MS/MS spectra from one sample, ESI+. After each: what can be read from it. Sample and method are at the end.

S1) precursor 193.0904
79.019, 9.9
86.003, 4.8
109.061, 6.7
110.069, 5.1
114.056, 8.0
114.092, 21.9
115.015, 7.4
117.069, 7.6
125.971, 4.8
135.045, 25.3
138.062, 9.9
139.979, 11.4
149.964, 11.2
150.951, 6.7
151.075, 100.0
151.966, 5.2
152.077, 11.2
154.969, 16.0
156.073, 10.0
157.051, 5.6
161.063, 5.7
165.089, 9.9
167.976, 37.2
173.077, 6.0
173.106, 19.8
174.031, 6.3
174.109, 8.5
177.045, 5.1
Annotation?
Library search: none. Formula: undetermined. RT = 300 s

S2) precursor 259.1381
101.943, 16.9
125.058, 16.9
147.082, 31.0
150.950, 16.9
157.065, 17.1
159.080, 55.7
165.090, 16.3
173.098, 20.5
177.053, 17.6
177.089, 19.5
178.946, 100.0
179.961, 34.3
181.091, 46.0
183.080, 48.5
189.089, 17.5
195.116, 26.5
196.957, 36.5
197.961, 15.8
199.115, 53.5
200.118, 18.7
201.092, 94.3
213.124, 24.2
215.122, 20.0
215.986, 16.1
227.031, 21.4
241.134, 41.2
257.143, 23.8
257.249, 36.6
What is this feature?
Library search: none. Formula: undetermined. Mass differences fit C2H4O2 to 199.115, C6H6 to 181.091. RT = 298 s

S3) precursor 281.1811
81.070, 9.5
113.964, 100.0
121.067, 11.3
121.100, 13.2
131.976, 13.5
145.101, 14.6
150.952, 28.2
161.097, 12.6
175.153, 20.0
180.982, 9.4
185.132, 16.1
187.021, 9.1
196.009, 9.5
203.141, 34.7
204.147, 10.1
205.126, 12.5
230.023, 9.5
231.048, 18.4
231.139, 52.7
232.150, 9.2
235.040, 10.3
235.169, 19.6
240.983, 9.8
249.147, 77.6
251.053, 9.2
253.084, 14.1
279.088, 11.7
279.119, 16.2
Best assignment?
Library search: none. Formula: undetermined. Small ions: 81.070 C6H9+. RT = 331 s

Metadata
MS platform: Maxis II HD Bruker q-TOF
Method: filtering window 5 Da
Material: NIH natural products library plate 15
Project: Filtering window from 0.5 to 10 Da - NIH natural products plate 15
Tags: Spectral libraries, Filtering windows, NIH
